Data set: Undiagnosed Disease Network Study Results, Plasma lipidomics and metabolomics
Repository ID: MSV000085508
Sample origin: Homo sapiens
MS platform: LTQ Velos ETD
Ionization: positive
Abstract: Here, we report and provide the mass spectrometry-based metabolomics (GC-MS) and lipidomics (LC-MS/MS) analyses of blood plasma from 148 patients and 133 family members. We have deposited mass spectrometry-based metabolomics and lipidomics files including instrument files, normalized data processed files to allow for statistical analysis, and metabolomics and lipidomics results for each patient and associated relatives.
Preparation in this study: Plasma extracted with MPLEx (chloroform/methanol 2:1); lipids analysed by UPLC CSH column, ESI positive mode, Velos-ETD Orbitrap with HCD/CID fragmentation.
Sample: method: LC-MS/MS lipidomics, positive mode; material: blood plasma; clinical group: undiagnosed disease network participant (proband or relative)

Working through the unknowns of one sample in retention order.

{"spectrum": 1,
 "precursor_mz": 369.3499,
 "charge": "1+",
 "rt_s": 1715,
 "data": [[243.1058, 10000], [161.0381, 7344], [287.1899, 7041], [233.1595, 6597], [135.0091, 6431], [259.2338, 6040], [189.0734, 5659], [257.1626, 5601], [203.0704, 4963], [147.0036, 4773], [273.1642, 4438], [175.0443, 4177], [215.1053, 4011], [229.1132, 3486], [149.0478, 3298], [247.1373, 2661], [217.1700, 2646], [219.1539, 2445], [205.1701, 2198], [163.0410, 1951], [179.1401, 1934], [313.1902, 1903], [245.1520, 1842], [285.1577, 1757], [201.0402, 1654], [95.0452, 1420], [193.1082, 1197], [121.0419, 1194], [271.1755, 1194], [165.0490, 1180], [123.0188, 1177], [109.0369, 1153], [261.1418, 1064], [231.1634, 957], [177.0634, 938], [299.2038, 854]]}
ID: The ion is C27H45+. This scan alone may not settle the call. Some main peaks are unassigned, so the spectrum may be mixed.

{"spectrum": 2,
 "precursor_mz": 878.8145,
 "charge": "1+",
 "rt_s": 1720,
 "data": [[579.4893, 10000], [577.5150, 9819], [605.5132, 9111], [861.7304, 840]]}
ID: Tentative composition C55H108NO6+.

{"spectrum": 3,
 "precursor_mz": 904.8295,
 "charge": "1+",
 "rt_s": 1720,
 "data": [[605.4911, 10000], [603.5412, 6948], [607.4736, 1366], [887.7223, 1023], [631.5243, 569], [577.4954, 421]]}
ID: Tentative composition C57H110NO6+. Some main peaks are unassigned, so the spectrum may be mixed.
